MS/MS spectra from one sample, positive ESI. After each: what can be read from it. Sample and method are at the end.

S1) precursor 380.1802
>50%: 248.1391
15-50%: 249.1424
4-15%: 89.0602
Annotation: Likely CCCCCC(=O)Cc1cnc2ccn(C3OC(CO)C(O)C3O)c(=O)n12 (C18H25N3O6, [M+H]+). tR 2.8 min.
Assigned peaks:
- m/z 89.0602 C4H9O2+
- m/z 248.1391 C13H18N3O2+ (*n1ccc2ncc(CC(=O)CCCCC)n2c1=O)
Structure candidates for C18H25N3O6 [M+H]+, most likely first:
- CCCCCC(=O)Cc1cnc2ccn(C3OC(CO)C(O)C3O)c(=O)n12: 76%
- other: 24%

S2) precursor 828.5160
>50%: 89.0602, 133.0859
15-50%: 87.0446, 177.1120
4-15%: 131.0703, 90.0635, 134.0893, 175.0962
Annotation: Likely OCCOCCOCCOCCOCCOCCOCCOCCOCCOCCOCCOCCOCCOCCOCCOCCOCCOCCO (C36H74O19, [M+NH4]+). tR 2.8 min.
Assigned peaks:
- m/z 87.0446 C4H7O2+
- m/z 89.0602 C4H9O2+ (*CCOCCO)
- m/z 131.0703 C6H11O3+
- m/z 175.0962 C8H15O4+
- m/z 177.1120 C8H17O4+ (*CCOCCOCCOCCO)
Structure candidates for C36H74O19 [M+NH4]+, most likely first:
- OCCOCCOCCOCCOCCOCCOCCOCCOCCOCCOCCOCCOCCOCCOCCOCCOCCOCCO: 70%
- other: 30%

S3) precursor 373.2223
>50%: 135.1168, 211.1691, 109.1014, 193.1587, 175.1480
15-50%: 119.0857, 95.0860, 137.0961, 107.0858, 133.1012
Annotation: Likely formula C19H32O7 ([M+H]+, ion C19H33O7+). Class: Fatty Acyls. tR 2.8 min.
Assigned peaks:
- m/z 95.0860 C7H11+
- m/z 107.0858 C8H11+
- m/z 109.1014 C8H13+
- m/z 119.0857 C9H11+
- m/z 135.1168 C10H15+
- m/z 137.0961 C9H13O+
- m/z 175.1480 C13H19+
- m/z 193.1587 C13H21O+
- m/z 211.1691 C13H23O2+
Structure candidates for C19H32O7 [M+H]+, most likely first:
- CC1=CC(=O)CC(C)(C)C1CCC(C)OC1OC(CO)C(O)C(O)C1O: 12%
- other: 88%

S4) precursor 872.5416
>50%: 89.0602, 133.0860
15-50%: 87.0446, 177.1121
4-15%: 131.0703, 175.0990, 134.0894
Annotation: Likely OCCOCCOCCOCCOCCOCCOCCOCCOCCOCCOCCOCCOCCOCCOCCOCCOCCOCCOCCO (C38H78O20, [M+NH4]+). Class: Organooxygen compounds. tR 2.9 min.
Assigned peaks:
- m/z 87.0446 C4H7O2+
- m/z 89.0602 C4H9O2+ (*CCOCCO)
- m/z 131.0703 C6H11O3+
- m/z 177.1121 C8H17O4+ (*CCOCCOCCOCCO)
Structure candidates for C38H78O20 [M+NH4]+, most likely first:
- OCCOCCOCCOCCOCCOCCOCCOCCOCCOCCOCCOCCOCCOCCOCCOCCOCCOCCOCCO: 73%
- other: 27%

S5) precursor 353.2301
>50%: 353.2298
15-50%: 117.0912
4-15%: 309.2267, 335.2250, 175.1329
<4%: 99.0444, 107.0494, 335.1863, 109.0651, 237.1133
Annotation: Fragments with one fitting formula: 117.0912 C6H13O2+, 109.0651 C7H9O+, 107.0494 C7H7O+, 99.0444 C5H7O2+. tR 2.9 min.

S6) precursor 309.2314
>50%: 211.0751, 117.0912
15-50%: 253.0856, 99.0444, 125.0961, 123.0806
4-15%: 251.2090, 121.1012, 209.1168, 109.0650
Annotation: Fragments with one fitting formula: 121.1012 C9H13+, 117.0912 C6H13O2+, 109.0650 C7H9O+, 99.0444 C5H7O2+. tR 2.9 min.

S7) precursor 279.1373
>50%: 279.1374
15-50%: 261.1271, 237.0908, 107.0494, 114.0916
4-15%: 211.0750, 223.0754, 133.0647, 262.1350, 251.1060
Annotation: Composition C19H19O2+; not identified further. This scan alone may not settle the call. tR 2.9 min.
Assigned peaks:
- m/z 107.0494 C7H7O+
- m/z 133.0647 C9H9O+
- m/z 211.0750 C14H11O2+ loss of C5H8
- m/z 223.0754 C15H11O2+ loss of C4H8
- m/z 237.0908 C16H13O2+ loss of C3H6
- m/z 251.1060 C17H15O2+ loss of C2H4
- m/z 261.1271 C19H17O+ loss of H2O
- m/z 262.1350 C19H18O+•
- m/z 279.1374 C19H19O2+ (precursor)

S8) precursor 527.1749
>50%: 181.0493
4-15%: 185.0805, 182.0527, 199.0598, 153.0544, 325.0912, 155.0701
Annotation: Tentatively COc1cc(C(=O)OCC2OC(Oc3cc(OC)c(OC)c(OC)c3)C(O)C(O)C2O)cc(OC)c1O or a related isomer (C24H30O13, [M+H]+). Class: Tannins. tR 2.9 min.
Assigned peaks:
- m/z 153.0544 C8H9O3+
- m/z 155.0701 C8H11O3+
- m/z 181.0493 C9H9O4+
- m/z 185.0805 C9H13O4+
- m/z 199.0598 C9H11O5+
- m/z 325.0912 C15H17O8+
Structure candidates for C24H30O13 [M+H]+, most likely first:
- COc1cc(C(=O)OCC2OC(Oc3cc(OC)c(OC)c(OC)c3)C(O)C(O)C2O)cc(OC)c1O: 12%
- COc1cc(OC)c(OC2OC(COC(=O)c3cc(OC)c(O)c(OC)c3)C(O)C(O)C2O)c(OC)c1 (in silico): 4%
- other: 84%

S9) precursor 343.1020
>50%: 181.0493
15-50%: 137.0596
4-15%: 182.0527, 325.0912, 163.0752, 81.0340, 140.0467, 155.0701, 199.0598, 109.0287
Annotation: Tentatively COc1cc(C(=O)OCC2OC(O)C(O)C(O)C2O)cc(OC)c1O or a related isomer (C15H20O10, [M+H-H2O]+). Class: Tannins. tR 2.9 min.
Assigned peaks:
- m/z 81.0340 C5H5O+
- m/z 109.0287 C6H5O2+
- m/z 137.0596 C8H9O2+
- m/z 155.0701 C8H11O3+
- m/z 163.0752 C10H11O2+
- m/z 181.0493 C9H9O4+
- m/z 199.0598 C9H11O5+
- m/z 325.0912 C15H17O8+ loss of H2O
Structure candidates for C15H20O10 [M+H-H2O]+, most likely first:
- COc1cc(C(=O)OCC2OC(O)C(O)C(O)C2O)cc(OC)c1O: 57%
- Benzoic acid + 1O, 2MeO, O-Hex, COc1cc(C(=O)OC2OC(CO)C(O)C(O)C2O)cc(OC)c1O: 5%
- other: 38%

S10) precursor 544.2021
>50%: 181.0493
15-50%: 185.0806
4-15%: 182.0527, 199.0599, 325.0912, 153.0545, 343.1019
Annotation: Tentatively COc1cc(C(=O)OCC2OC(Oc3cc(OC)c(OC)c(OC)c3)C(O)C(O)C2O)cc(OC)c1O or a related isomer (C24H30O13, [M+NH4]+). Class: Tannins. tR 2.9 min.
Assigned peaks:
- m/z 153.0545 C8H9O3+
- m/z 181.0493 C9H9O4+
- m/z 185.0806 C9H13O4+
- m/z 199.0599 C9H11O5+
- m/z 325.0912 C15H17O8+
- m/z 343.1019 C15H19O9+
Structure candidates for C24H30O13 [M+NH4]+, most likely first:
- COc1cc(C(=O)OCC2OC(Oc3cc(OC)c(OC)c(OC)c3)C(O)C(O)C2O)cc(OC)c1O: 38%
- other: 62%

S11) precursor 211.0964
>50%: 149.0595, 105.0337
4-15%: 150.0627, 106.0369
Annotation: Likely 2-(2-Hydroxyethoxy)ethyl benzoate, O=C(OCCOCCO)c1ccccc1 (C11H14O4, [M+H]+). Class: Benzene and substituted derivatives. tR 2.9 min.
Assigned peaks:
- m/z 105.0337 C7H5O+ benzoyl
- m/z 149.0595 C9H9O2+ (*CCOC(=O)c1ccccc1)
Structure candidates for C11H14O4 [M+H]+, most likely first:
- 2-(2-Hydroxyethoxy)ethyl benzoate, O=C(OCCOCCO)c1ccccc1: 76%
- other: 24%

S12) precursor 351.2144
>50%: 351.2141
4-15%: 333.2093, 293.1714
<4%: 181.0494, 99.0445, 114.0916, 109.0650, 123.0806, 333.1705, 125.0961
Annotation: Likely formula C18H32O5 ([M+Na]+, ion C18H32NaO5+). This scan alone may not settle the call. tR 3.0 min.
Assigned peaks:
- m/z 99.0445 C5H7O2+
- m/z 109.0650 C7H9O+
- m/z 123.0806 C8H11O+
- m/z 125.0961 C8H13O+
- m/z 293.1714 C15H26NaO4+ loss of C3H6O
- m/z 351.2141 C18H32NaO5+ (precursor)

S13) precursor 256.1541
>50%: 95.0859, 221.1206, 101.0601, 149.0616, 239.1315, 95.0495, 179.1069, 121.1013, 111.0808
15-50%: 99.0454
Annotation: Likely formula C13H18O4 ([M+NH4]+, ion C13H22NO4+). tR 3.0 min.
Assigned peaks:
- m/z 95.0495 C6H7O+
- m/z 95.0859 C7H11+
- m/z 101.0601 C5H9O2+
- m/z 111.0808 C7H11O+
- m/z 121.1013 C9H13+
- m/z 179.1069 C11H15O2+ loss of C2H7NO2

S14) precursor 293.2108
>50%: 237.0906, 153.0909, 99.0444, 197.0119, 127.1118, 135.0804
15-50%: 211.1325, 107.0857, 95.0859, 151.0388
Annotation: Likely formula C18H28O3 ([M+H]+, ion C18H29O3+). tR 3.0 min.
Assigned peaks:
- m/z 95.0859 C7H11+
- m/z 99.0444 C5H7O2+
- m/z 107.0857 C8H11+
- m/z 127.1118 C8H15O+
- m/z 135.0804 C9H11O+
- m/z 151.0388 C8H7O3+
- m/z 153.0909 C9H13O2+
- m/z 211.1325 C12H19O3+ loss of C6H10

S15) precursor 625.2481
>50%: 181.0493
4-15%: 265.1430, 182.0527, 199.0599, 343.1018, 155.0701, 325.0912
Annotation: Tentatively COc1cc(C(=O)OCC2OC(OC3CC4(C)COC(C)(C3)C4(O)C=CC(C)=CC(=O)O)C(O)C(O)C2O)cc(OC)c1O or a related isomer (C30H40O14, [M+H]+). Class: Tannins. tR 3.0 min.
Assigned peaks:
- m/z 155.0701 C8H11O3+
- m/z 181.0493 C9H9O4+
- m/z 199.0599 C9H11O5+
- m/z 265.1430 C15H21O4+
- m/z 325.0912 C15H17O8+
- m/z 343.1018 C15H19O9+
Structure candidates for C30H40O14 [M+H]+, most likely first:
- COc1cc(C(=O)OCC2OC(OC3CC4(C)COC(C)(C3)C4(O)C=CC(C)=CC(=O)O)C(O)C(O)C2O)cc(OC)c1O: 64%
- other: 36%

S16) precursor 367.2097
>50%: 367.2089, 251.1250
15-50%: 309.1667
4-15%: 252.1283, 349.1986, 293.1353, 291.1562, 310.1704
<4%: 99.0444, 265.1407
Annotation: Likely magnesium adduct ion: MgC16H36O5Cl+. tR 3.0 min.

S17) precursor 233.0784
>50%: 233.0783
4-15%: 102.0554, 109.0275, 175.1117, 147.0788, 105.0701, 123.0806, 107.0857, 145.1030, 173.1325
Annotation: Ion formula probably C11H14NaO4+. This scan alone may not settle the call. tR 3.0 min.

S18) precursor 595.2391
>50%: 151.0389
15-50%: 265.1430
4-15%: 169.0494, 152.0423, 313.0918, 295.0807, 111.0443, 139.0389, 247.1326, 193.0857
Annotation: Ion formula probably C29H39O13+. tR 3.0 min.
Assigned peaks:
- m/z 111.0443 C6H7O2+
- m/z 139.0389 C7H7O3+
- m/z 151.0389 C8H7O3+
- m/z 169.0494 C8H9O4+
- m/z 193.0857 C11H13O3+
- m/z 247.1326 C15H19O3+
- m/z 265.1430 C15H21O4+
- m/z 295.0807 C14H15O7+
- m/z 313.0918 C14H17O8+

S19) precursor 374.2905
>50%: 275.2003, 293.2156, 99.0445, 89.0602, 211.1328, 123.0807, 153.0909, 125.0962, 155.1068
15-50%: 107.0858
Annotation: Fragments with one fitting formula: 155.1068 C9H15O2+, 125.0962 C8H13O+, 123.0807 C8H11O+, 107.0858 C8H11+, 99.0445 C5H7O2+, 89.0602 C4H9O2+. Possible markers: 89.0602 (polyethylene glycol unit). tR 3.0 min.

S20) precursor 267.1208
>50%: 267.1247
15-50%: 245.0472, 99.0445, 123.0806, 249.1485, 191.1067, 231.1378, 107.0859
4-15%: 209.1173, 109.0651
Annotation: Fragments with one fitting formula: 123.0806 C8H11O+, 109.0651 C7H9O+, 107.0859 C8H11+, 99.0445 C5H7O2+. tR 3.1 min.

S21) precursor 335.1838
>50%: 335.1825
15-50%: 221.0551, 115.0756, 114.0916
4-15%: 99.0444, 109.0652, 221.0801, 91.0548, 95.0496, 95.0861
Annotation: Ion formula probably C17H28NaO5+. This scan alone may not settle the call. tR 3.1 min.
Assigned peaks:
- m/z 91.0548 C7H7+
- m/z 95.0496 C6H7O+
- m/z 95.0861 C7H11+
- m/z 99.0444 C5H7O2+
- m/z 109.0652 C7H9O+
- m/z 115.0756 C6H11O2+
- m/z 335.1825 C17H28NaO5+ (precursor)

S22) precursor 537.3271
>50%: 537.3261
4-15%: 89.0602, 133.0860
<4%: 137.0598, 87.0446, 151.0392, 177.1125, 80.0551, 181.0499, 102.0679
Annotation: Ion formula probably C24H50NaO11+. This ion alone may not settle the call. tR 3.1 min.
Assigned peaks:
- m/z 87.0446 C4H7O2+
- m/z 89.0602 C4H9O2+
- m/z 137.0598 C8H9O2+
- m/z 151.0392 C8H7O3+
- m/z 177.1125 C8H17O4+
- m/z 181.0499 C9H9O4+
- m/z 537.3261 C24H50NaO11+ (precursor)

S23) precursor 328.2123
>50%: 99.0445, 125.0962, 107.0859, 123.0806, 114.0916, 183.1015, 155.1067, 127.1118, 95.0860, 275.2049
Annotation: Ion formula probably C17H30NO5+. Possibly formed in the source. tR 3.1 min.
Assigned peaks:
- m/z 95.0860 C7H11+
- m/z 99.0445 C5H7O2+
- m/z 107.0859 C8H11+
- m/z 114.0916 C6H12NO+
- m/z 123.0806 C8H11O+
- m/z 125.0962 C8H13O+
- m/z 127.1118 C8H15O+
- m/z 155.1067 C9H15O2+
- m/z 183.1015 C10H15O3+

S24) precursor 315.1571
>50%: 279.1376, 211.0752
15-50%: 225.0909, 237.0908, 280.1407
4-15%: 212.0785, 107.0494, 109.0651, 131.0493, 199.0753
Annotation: Likely formula C19H22O4 ([M+H]+, ion C19H23O4+). tR 3.1 min.
Assigned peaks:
- m/z 107.0494 C7H7O+
- m/z 109.0651 C7H9O+
- m/z 131.0493 C9H7O+
- m/z 199.0753 C13H11O2+
- m/z 211.0752 C14H11O2+
- m/z 225.0909 C15H13O2+ loss of C4H10O2
- m/z 237.0908 C16H13O2+ loss of C3H10O2
- m/z 279.1376 C19H19O2+ loss of 2 H2O
Structure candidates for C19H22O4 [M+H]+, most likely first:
- Oc1ccc2cc1Oc1ccc(cc1)CCC(O)CC(O)CC2: 16%
- Oc1ccc2cc1Oc1ccc(cc1)CCCCC(O)C(O)C2 (in silico): 5%
- other: 79%

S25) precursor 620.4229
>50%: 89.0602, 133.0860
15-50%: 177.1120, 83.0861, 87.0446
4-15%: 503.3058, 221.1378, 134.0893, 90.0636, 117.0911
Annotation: Ion formula probably C28H62NO13+. tR 3.2 min.
Assigned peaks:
- m/z 83.0861 C6H11+
- m/z 87.0446 C4H7O2+
- m/z 89.0602 C4H9O2+
- m/z 117.0911 C6H13O2+
- m/z 177.1120 C8H17O4+
- m/z 221.1378 C10H21O5+
- m/z 503.3058 C22H47O12+

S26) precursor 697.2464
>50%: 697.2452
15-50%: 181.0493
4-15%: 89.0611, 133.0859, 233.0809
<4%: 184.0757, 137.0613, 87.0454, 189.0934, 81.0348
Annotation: Tentatively COc1cc(CC(CO)C(CO)Cc2ccc(OC3OC(COC(=O)c4ccc(O)c(OC)c4)C(O)C(O)C3O)c(OC)c2)ccc1O or a related isomer (C34H42O14, [M+Na]+). This ion alone may not settle the call. tR 3.2 min.
Assigned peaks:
- m/z 181.0493 C9H9O4+
- m/z 233.0809 C13H13O4+
- m/z 697.2452 C34H42NaO14+ (precursor)

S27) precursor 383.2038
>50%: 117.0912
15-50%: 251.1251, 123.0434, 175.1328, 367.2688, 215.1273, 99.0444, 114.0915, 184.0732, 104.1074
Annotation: Fragments with one fitting formula: 117.0912 C6H13O2+, 114.0915 C6H12NO+, 104.1074 C5H14NO+, 99.0444 C5H7O2+. Possible markers: 104.1074 (choline). tR 3.2 min.

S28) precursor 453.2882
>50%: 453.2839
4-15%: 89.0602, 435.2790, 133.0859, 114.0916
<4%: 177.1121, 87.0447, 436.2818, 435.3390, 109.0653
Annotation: Mass differences fit H2O to 435.2790. Fragments with one fitting formula: 114.0916 C6H12NO+, 109.0653 C7H9O+, 89.0602 C4H9O2+, 87.0447 C4H7O2+. Possible markers: 89.0602 (polyethylene glycol unit). tR 3.2 min.

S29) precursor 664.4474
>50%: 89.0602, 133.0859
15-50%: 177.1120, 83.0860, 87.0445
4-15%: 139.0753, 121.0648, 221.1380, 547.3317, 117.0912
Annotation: Likely formula C30H62O14 ([M+NH4]+, ion C30H66NO14+). This scan alone may not settle the call. tR 3.2 min.
Assigned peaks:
- m/z 83.0860 C6H11+
- m/z 87.0445 C4H7O2+
- m/z 89.0602 C4H9O2+
- m/z 117.0912 C6H13O2+
- m/z 121.0648 C8H9O+
- m/z 139.0753 C8H11O2+
- m/z 177.1120 C8H17O4+
- m/z 221.1380 C10H21O5+
- m/z 547.3317 C24H51O13+

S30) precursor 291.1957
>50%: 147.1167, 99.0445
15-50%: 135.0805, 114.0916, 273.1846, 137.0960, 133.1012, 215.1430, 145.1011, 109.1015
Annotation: Likely formula C18H26O3 ([M+H]+, ion C18H27O3+). tR 3.2 min.
Assigned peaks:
- m/z 99.0445 C5H7O2+
- m/z 109.1015 C8H13+
- m/z 135.0805 C9H11O+
- m/z 137.0960 C9H13O+
- m/z 145.1011 C11H13+
- m/z 147.1167 C11H15+
- m/z 215.1430 C15H19O+ loss of C3H8O2
- m/z 273.1846 C18H25O2+ loss of H2O

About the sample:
Listed for the study as a whole: Homo sapiens, environmental samples
Acquired on: Orbitrap (Q-Exactive)
Preparation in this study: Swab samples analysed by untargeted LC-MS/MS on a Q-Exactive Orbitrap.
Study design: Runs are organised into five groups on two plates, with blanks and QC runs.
Material: swab
